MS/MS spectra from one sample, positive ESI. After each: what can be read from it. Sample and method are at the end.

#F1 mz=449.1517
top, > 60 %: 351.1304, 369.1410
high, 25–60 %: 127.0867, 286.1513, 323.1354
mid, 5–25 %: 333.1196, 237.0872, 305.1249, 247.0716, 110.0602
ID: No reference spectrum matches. No formula scored well. Low-mass fragments fit 127.0867 C6H11N2O+, 110.0602 C6H8NO+. RT 48 s.

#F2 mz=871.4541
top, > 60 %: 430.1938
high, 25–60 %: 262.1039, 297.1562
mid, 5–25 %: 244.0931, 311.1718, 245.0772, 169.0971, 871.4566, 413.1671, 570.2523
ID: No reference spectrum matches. No formula scored well. Low-mass fragments fit 169.0971 C8H13N2O2+. RT 143 s.

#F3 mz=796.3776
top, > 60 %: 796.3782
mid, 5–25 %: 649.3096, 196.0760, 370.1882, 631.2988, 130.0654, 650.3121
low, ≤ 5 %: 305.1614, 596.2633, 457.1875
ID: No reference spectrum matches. No formula scored well. Low-mass fragments fit 130.0654 C9H8N+. Often a marker: 130.0654 (indole methylene); isomers are possible. RT 263 s.

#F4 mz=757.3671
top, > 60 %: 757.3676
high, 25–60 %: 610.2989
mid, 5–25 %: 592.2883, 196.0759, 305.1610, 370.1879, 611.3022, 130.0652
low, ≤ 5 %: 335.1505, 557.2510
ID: C39H49N8O8+; most likely C39H48N8O8 as [M+H]+. No structure assigned. Confidence 0.84. RT 264 s.
Peaks: 130.0652 C9H8N+ | 196.0759 C13H10NO+ | 305.1610 C15H21N4O3+ | 557.2510 C30H33N6O5+ | 592.2883 C30H38N7O6+ | 610.2989 C30H40N7O7+ | 757.3676 C39H49N8O8+ precursor

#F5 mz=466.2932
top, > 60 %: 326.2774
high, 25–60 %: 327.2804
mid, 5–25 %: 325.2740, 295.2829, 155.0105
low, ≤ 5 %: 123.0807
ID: Composition C22H45NO7P+; not identified further. RT 429 s.

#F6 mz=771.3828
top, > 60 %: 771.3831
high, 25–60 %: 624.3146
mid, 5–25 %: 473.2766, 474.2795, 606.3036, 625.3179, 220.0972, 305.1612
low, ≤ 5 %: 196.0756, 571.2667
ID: [M+H]+ of C40H50N8O8; a weak lead is Deoxykasumigamide, NC(N)=NCCCC(NC(=O)CC(O)C(Cc1c[nH]c2ccccc12)NC(=O)CCNC(=O)C(O)Cc1ccccc1)C(=O)NC(Cc1ccccc1)C(=O)O or something close to it. Confidence 0.52. RT 258 s.
Peaks: 196.0756 C13H10NO+ | 220.0972 C12H14NO3+ | 305.1612 C15H21N4O3+ | 571.2667 C31H35N6O5+ | 606.3036 C31H40N7O6+ | 624.3146 C31H42N7O7+ | 771.3831 C40H51N8O8+ precursor
Chance of each structure for C40H50N8O8 [M+H]+: Deoxykasumigamide, NC(N)=NCCCC(NC(=O)CC(O)C(Cc1c[nH]c2ccccc12)NC(=O)CCNC(=O)C(O)Cc1ccccc1)C(=O)NC(Cc1ccccc1)C(=O)O: 0.37 | something else: 0.63

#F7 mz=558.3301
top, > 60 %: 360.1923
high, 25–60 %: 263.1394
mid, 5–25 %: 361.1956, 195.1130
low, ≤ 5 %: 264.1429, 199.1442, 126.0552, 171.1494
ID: [M+H]+ of C29H43N5O6; probably CC(C)C(N)C(=O)NC(C(=O)N1CCCC1C(=O)N1CCCC1C(=O)NC(Cc1ccccc1)C(=O)O)C(C)C or a near isomer. Confidence 0.78. RT 189 s.
Peaks: 195.1130 C10H15N2O2+ | 263.1394 C14H19N2O3+ | 360.1923 C19H26N3O4+
Chance of each structure for C29H43N5O6 [M+H]+: CC(C)C(N)C(=O)NC(C(=O)N1CCCC1C(=O)N1CCCC1C(=O)NC(Cc1ccccc1)C(=O)O)C(C)C: 0.78 | something else: 0.22

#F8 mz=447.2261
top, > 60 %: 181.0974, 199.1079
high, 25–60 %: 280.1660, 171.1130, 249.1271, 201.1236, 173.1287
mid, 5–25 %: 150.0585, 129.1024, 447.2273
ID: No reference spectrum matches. No formula scored well. Low-mass fragments fit 173.1287 C8H17N2O2+, 171.1130 C8H15N2O2+. RT 103 s.

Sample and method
Organism or sample type: Pseudomonas sp. OV657
Acquired on: Q Exactive
Preparation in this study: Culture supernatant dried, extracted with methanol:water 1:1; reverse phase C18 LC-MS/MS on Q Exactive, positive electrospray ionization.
Run details: extract: methanol-water (1:1); medium: R2A; strain: Pseudomonas sp. OV657; material: culture supernatant; method: C18 reverse phase, positive mode, Q Exactive
Dataset: Populus trees 153 microbial isolates
Keywords: Populus tree, Plant-microbiome
